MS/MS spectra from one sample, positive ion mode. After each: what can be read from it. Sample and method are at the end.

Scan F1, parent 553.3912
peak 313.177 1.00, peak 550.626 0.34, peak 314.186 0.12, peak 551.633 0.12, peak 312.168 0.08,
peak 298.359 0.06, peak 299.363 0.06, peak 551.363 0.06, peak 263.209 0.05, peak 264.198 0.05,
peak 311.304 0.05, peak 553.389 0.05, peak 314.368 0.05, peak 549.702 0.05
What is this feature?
Ion formula probably C30H58NaO5S+. This scan alone may not settle the call. Observed at 471 s.
Structure candidates for C30H58O5S [M+Na]+, most likely first: Didodecyl 3,3'-sulphinylbispropionate, CCCCCCCCCCCCOC(=O)CC[S+]([O-])CCC(=O)OCCCCCCCCCCCC 0.24; not listed 0.76
Peak assignments: m/z 313.177 C15H30NaO3S+; m/z 553.389 C30H58NaO5S+ precursor

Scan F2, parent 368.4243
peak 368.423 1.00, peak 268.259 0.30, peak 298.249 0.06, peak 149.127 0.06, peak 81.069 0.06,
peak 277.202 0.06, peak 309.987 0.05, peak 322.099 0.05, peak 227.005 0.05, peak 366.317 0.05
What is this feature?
Ion formula probably C25H54N+. This scan alone may not settle the call. Observed at 511 s.

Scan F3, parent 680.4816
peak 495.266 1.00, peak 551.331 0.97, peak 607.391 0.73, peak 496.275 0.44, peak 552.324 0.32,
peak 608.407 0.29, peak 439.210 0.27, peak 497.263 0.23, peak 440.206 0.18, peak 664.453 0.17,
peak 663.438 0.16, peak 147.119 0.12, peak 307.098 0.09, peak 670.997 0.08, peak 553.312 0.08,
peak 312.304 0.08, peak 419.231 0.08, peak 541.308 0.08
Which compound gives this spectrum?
Ion formula probably C42H67NO4P+. This scan alone may not settle the call. Observed at 474 s.
Peak assignments: m/z 419.231 C24H36O4P+; m/z 495.266 C30H40O4P+; m/z 551.331 C34H48O4P+; m/z 552.324 C33H47NO4P+; m/z 607.391 C38H56O4P+; m/z 664.453 C41H63NO4P+

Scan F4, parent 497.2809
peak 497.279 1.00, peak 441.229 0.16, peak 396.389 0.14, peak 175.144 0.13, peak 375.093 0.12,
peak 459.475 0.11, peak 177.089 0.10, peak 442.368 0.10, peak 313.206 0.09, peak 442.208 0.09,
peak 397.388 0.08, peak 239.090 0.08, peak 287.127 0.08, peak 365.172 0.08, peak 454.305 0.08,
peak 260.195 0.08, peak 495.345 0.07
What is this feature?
Composition C28H43NaO4P+; not identified further. This ion alone may not settle the call. Observed at 390 s.

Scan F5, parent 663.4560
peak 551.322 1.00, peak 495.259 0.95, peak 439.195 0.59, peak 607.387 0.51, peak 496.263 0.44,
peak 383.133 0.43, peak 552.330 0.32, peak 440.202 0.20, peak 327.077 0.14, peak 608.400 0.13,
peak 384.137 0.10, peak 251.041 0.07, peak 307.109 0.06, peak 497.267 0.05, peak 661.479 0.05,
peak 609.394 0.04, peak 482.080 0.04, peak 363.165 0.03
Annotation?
[M+H]+ of C42H63O4P, probably Tris(2,4-di-tert-butylphenyl)phosphate, CC(C)(C)c1ccc(OP(=O)(Oc2ccc(C(C)(C)C)cc2C(C)(C)C)Oc2ccc(C(C)(C)C)cc2C(C)(C)C)c(C(C)(C)C)c1. Much of the strong signal is not assigned to this ion. Observed at 467 s.

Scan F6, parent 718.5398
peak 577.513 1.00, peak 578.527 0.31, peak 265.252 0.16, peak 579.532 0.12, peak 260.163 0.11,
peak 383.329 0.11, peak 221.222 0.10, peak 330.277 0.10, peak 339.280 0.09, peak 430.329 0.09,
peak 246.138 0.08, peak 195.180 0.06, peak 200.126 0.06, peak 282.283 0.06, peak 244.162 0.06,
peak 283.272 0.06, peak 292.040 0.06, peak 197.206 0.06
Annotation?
C39H77NO8P+; most likely C39H76NO8P as [M+H]+. No structure assigned. Class: Glycerophospholipids. Observed at 432 s.
Peak assignments: m/z 200.126 C10H18NO3+; m/z 260.163 C16H22NO2+; m/z 265.252 C18H33O+; m/z 383.329 C27H43O+; m/z 578.527 C33H73NO4P+

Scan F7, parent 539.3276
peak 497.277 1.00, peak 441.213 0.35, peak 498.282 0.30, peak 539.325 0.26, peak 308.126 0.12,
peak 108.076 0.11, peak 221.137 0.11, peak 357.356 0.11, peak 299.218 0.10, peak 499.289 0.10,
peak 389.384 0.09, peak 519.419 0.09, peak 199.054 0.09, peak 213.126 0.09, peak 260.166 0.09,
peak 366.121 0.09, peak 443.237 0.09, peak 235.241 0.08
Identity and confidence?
C31H49NaO4P+; most likely C31H49O4P as [M+Na]+. No structure assigned. This ion alone may not settle the call. Observed at 451 s.
Peak assignments: m/z 441.213 C24H35NaO4P+; m/z 497.277 C28H43NaO4P+; m/z 499.289 C28H45NaO4P+; m/z 539.325 C31H49NaO4P+ precursor

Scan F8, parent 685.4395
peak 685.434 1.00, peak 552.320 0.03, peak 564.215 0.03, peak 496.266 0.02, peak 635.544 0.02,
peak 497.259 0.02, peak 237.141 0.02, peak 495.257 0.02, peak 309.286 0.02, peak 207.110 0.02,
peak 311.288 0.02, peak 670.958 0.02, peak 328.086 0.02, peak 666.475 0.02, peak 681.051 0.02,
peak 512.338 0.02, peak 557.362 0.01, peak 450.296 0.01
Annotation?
Composition C42H63NaO4P+; not identified further. This ion alone may not settle the call. Observed at 463 s.

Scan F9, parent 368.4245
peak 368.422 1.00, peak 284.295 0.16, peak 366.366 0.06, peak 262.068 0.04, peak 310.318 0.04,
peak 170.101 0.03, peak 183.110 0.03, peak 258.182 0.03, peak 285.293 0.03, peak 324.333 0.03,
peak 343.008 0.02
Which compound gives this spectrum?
Ion formula probably C25H54N+. This scan alone may not settle the call. Observed at 451 s.

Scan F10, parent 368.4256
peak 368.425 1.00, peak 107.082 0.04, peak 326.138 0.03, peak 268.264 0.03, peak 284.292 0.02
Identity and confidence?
Ion formula probably C25H54N+. Observed at 430 s.

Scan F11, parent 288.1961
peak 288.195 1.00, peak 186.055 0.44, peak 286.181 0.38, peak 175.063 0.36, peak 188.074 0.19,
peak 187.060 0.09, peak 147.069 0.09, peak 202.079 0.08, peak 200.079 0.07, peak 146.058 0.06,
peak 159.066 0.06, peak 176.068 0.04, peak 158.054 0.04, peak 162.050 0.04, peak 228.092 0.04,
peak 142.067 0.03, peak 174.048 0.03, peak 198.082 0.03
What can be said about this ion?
Composition C18H26NO2+; not identified further. Observed at 415 s.

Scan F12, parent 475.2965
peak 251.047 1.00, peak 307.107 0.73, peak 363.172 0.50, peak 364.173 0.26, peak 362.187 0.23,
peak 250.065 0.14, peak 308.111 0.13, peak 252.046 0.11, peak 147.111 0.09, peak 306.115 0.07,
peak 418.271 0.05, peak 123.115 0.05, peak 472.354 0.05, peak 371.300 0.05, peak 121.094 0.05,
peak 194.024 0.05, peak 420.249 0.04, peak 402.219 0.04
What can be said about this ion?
[M+H]+ of C28H43O4P; best candidate, uncertain: bis(2,4-ditert-butylphenyl) hydrogen phosphate, CC(C)(C)c1ccc(OP(=O)(O)Oc2ccc(C(C)(C)C)cc2C(C)(C)C)c(C(C)(C)C)c1. This scan alone may not settle the call. Observed at 391 s.
Structure candidates for C28H43O4P [M+H]+, most likely first: bis(2,4-ditert-butylphenyl) hydrogen phosphate, CC(C)(C)c1ccc(OP(=O)(O)Oc2ccc(C(C)(C)C)cc2C(C)(C)C)c(C(C)(C)C)c1 0.59; not listed 0.41
Peak assignments: m/z 123.115 C9H15+; m/z 307.107 C16H20O4P+; m/z 363.172 C20H28O4P+

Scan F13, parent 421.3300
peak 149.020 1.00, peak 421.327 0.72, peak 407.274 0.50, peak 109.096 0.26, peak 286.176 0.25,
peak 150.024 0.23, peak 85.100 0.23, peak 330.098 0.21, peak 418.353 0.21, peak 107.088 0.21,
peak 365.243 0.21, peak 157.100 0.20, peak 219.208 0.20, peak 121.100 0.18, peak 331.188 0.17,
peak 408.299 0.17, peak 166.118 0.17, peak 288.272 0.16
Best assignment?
Ion formula probably C26H45O4+. Much of the strong signal is not assigned to this ion. Observed at 444 s.

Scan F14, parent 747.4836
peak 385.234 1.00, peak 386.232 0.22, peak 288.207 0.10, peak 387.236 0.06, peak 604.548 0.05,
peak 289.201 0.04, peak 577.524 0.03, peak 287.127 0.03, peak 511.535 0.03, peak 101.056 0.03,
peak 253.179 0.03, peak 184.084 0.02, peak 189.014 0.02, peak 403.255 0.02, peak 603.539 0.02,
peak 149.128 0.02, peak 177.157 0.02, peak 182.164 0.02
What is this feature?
Ion formula probably C44H68NaO8+. This scan alone may not settle the call. Observed at 409 s.

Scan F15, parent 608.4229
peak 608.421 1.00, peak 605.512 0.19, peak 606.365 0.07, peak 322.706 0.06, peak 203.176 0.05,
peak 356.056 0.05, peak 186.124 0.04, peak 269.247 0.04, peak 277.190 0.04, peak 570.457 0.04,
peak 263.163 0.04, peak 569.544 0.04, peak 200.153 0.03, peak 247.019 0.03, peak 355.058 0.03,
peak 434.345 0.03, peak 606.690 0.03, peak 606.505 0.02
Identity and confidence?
Ion formula probably C36H60NNaO3P+. This ion alone may not settle the call. Observed at 496 s.

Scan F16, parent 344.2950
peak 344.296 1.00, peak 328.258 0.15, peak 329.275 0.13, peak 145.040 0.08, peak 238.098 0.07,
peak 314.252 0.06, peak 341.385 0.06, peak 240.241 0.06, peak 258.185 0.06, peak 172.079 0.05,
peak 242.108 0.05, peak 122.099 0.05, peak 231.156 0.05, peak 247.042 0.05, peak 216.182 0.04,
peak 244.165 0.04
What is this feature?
Ion formula probably C23H38NO+. This scan alone may not settle the call. Observed at 449 s.

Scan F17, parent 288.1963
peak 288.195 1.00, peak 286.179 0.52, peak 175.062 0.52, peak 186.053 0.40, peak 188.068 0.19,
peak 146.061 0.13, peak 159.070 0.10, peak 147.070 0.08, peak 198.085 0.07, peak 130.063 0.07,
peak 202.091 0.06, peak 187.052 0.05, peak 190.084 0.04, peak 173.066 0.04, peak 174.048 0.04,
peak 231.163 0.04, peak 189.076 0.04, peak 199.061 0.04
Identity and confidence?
Composition C18H26NO2+; not identified further. Observed at 511 s.

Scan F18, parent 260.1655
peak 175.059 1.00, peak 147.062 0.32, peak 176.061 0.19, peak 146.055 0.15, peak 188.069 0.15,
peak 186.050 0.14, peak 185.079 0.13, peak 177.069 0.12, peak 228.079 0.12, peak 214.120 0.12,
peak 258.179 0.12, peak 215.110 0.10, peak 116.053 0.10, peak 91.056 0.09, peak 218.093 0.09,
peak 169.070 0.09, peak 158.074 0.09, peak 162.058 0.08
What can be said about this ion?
Ion formula probably C16H22NO2+. Observed at 479 s.

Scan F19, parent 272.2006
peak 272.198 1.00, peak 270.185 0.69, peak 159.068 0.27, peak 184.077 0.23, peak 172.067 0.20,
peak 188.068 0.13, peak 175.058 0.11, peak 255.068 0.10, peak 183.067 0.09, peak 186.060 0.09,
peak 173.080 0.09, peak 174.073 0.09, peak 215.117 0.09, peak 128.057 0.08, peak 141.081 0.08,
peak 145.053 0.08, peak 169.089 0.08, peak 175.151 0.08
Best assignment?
Ion formula probably C18H26NO+. Observed at 426 s.

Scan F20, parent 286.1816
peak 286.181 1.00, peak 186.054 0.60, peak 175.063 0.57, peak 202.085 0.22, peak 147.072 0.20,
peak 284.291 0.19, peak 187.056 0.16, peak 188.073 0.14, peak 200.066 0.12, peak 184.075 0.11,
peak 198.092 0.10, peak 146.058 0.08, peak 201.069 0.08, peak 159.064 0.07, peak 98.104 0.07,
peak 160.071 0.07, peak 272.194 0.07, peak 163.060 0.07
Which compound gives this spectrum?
Ion formula probably C18H24NO2+. Observed at 403 s.
Structure candidates for C18H23NO2 [M+H]+, most likely first: 1-hydroxy-2-(non-1-en-1-yl)quinolin-4-one, CCCCCCCC=Cc1cc(=O)c2ccccc2n1O 0.19; 1-hydroxy-2-[(E)-non-2-enyl]quinolin-4-one, CCCCCCC=CCc1cc(=O)c2ccccc2n1O 0.03; not listed 0.78
Peak assignments: m/z 184.075 C12H10NO+; m/z 186.054 C11H8NO2+; m/z 198.092 C13H12NO+; m/z 202.085 C12H12NO2+; m/z 286.181 C18H24NO2+ precursor

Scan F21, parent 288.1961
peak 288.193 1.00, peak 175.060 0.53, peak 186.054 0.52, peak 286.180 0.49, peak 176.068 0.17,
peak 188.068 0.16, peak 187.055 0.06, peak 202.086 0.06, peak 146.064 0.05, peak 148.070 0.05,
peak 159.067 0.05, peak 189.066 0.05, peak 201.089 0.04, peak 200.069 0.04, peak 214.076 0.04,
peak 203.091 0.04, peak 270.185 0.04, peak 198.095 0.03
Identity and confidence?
Composition C18H26NO2+; not identified further. Observed at 436 s.

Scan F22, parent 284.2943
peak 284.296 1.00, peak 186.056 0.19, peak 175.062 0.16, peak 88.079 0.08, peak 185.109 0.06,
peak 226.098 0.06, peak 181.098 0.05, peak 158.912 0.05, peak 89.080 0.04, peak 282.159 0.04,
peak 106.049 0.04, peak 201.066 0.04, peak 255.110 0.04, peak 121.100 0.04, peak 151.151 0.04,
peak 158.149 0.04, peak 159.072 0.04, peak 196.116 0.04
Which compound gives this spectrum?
Ion formula probably C18H38NO+. Observed at 394 s.

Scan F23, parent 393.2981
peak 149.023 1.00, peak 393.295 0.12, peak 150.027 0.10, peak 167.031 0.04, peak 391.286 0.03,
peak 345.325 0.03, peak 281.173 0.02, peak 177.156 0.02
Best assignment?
C22H42NaO4+; most likely C22H42O4 as [M+Na]+. No structure assigned. Observed at 432 s.

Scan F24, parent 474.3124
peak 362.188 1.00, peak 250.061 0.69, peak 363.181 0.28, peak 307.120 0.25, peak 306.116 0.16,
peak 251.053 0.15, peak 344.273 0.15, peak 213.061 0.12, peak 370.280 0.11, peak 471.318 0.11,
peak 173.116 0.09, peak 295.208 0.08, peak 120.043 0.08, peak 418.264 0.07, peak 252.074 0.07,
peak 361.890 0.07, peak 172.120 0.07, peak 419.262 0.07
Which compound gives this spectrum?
Ion formula probably C28H45NO3P+. This scan alone may not settle the call. Observed at 399 s.
Structure candidates for C28H44NO3P [M+H]+, most likely first: CC(C)(C)c1ccc(OP(N)(=O)Oc2ccc(C(C)(C)C)cc2C(C)(C)C)c(C(C)(C)C)c1 (in silico) 0.10; not listed 0.90
Peak assignments: m/z 250.061 C12H13NO3P+; m/z 362.188 C20H29NO3P+

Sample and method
Sample origin: Pseudomonas aeruginosa
Mass spectrometer: microTOF LC
Sample: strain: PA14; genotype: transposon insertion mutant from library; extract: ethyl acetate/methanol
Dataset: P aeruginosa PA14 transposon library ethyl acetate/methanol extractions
Keywords: proteomics
Repository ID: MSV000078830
